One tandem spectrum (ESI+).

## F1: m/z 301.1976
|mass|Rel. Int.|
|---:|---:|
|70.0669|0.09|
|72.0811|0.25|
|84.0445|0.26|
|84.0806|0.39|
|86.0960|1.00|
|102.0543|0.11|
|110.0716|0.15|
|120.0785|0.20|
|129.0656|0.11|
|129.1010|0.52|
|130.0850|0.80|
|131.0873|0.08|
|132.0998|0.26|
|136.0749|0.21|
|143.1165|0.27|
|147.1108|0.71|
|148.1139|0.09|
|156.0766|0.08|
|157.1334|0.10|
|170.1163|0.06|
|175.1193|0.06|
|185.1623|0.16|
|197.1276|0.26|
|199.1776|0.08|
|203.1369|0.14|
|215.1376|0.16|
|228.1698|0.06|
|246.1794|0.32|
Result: Low-mass fragments fit 86.0960 C5H12N+, 84.0806 C5H10N+, 84.0445 C4H6NO+, 72.0811 C4H10N+. RT = 176 s

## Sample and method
Source given for the study: food metagenome
Instrument: maXis
Preparation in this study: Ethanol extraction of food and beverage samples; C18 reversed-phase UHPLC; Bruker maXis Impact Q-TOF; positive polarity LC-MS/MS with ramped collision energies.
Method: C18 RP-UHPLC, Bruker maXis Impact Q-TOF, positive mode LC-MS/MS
Material: food and beverage
Extract: ethanol
Dataset: Global Foodomics dataset 3500
Keywords: food
MassIVE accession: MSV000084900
